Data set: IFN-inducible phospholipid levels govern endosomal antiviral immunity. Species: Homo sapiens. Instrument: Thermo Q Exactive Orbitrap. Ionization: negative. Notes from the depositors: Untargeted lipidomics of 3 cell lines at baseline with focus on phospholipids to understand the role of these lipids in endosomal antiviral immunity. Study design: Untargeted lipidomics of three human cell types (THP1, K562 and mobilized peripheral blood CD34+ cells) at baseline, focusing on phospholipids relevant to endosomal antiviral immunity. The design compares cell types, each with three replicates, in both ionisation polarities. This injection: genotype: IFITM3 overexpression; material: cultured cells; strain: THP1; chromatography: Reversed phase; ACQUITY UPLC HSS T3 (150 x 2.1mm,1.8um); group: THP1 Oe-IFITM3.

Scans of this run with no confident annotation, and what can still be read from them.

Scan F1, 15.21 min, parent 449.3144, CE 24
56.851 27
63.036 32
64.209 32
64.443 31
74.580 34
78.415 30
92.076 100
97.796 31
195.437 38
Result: Tentative composition C23H45O8-. May be an in-source fragment. Some main peaks are unassigned, so the spectrum may be mixed.

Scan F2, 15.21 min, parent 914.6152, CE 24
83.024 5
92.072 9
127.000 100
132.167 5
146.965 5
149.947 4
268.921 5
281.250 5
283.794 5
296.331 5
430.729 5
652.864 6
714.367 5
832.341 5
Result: Tentative composition C47H90NNaO12P-. Another ion of the same compound would help confirm this.

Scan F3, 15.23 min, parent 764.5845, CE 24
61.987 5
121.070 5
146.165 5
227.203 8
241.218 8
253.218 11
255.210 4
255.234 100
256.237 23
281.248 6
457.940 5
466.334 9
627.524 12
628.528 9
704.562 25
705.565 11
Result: Ion C41H83NO9P-, likely [M+HCOO]- of C40H82NO7P; structure open.
Peak assignments: 227.203 C14H27O2-; 241.218 C15H29O2-; 253.218 C16H29O2-; 255.234 C16H31O2-; 704.562 C39H79NO7P- (loss of C2H4O2)

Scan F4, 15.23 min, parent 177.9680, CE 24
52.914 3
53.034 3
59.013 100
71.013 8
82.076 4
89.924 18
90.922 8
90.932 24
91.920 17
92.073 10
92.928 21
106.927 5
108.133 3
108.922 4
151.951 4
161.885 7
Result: Likely inorganic or metal-containing ion.

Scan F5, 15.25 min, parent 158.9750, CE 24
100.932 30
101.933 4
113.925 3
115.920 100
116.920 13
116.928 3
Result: Likely inorganic or metal-containing ion.

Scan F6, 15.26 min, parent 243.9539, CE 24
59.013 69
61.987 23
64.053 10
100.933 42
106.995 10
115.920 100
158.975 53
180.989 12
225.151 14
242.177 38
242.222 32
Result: Likely inorganic or metal-containing ion.

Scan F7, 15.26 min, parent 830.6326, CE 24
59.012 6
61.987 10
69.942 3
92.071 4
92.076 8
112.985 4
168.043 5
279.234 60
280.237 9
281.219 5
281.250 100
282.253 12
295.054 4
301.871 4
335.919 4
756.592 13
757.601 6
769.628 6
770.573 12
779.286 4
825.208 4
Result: A weak lead: PC O-36:2, C44H86NO7P, [M+CH3COO]-. The spectrum may be mixed.
Peak assignments: 168.043 C4H11NO4P-; 279.234 C18H31O2-; 281.250 C18H33O2-; 756.592 C43H83NO7P- (loss of C3H6O2); 770.573 C43H81NO8P- (loss of C3H8O)

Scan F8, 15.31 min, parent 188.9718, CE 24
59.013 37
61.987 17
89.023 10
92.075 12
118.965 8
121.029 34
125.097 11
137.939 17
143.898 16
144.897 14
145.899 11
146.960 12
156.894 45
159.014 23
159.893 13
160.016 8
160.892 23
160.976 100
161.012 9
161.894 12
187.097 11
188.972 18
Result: Mass differences fit CO to 160.976, C2H2O to 146.960.

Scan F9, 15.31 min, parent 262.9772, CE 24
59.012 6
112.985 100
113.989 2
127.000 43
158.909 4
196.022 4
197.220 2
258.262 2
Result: Likely inorganic or metal-containing ion.

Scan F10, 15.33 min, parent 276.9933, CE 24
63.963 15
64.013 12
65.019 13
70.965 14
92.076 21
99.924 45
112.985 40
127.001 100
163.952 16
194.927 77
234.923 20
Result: Likely inorganic or metal-containing ion.

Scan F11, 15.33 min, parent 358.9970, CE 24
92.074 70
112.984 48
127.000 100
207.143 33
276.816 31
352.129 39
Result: Likely salt cluster ion: C8H9O8F3Na3-. This scan alone may not settle the call.

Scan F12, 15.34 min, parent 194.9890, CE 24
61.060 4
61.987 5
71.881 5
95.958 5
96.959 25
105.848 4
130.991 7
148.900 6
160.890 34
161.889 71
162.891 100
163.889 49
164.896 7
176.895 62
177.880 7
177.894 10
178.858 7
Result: Likely inorganic or metal-containing ion.

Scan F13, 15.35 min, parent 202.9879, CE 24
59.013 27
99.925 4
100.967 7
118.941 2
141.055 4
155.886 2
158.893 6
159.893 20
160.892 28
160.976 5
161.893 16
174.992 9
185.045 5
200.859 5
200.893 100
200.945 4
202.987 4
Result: Likely inorganic or metal-containing ion. The spectrum may be mixed.

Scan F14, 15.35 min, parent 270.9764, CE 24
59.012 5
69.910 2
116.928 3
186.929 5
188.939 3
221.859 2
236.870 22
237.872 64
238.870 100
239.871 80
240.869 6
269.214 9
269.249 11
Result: Likely inorganic or metal-containing ion. The spectrum may be mixed.

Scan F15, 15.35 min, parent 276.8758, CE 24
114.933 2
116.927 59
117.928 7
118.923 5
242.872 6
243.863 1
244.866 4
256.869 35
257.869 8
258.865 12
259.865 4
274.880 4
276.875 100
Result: Likely inorganic or metal-containing ion.

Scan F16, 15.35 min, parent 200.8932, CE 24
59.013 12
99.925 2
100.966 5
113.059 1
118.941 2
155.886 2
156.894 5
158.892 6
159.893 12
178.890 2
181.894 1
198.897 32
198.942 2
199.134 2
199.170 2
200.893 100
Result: Likely inorganic or metal-containing ion.

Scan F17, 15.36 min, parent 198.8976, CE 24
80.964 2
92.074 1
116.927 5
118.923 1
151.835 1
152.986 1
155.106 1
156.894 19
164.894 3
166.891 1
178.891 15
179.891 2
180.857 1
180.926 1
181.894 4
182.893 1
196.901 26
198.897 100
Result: Likely inorganic or metal-containing ion.

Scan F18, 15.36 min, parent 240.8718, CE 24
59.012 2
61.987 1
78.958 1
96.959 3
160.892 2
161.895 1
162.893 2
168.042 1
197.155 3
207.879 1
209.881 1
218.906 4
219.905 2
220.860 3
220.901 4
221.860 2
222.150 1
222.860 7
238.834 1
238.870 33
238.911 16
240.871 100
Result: Likely inorganic or metal-containing ion. The spectrum may be mixed.

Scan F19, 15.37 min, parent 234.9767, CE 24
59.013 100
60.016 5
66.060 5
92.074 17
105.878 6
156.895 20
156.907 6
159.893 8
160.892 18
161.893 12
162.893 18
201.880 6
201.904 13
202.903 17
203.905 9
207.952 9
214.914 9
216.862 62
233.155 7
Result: Likely inorganic or metal-containing ion. The spectrum may be mixed.

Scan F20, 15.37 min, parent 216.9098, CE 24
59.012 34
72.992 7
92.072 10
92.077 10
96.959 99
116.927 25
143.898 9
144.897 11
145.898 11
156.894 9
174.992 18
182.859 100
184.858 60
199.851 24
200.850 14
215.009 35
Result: Likely inorganic or metal-containing ion. The spectrum may be mixed.

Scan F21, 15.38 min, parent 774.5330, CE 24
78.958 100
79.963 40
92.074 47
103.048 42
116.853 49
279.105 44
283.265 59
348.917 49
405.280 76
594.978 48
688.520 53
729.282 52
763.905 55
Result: Tentative composition C41H77NO10P-. Some main peaks are unassigned, so the spectrum may be mixed.

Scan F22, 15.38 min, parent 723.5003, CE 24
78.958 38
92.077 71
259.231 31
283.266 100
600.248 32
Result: Ion C41H72O8P-, likely [M-H]- of C41H73O8P; structure open.
Peak assignments: 283.266 C18H35O2-
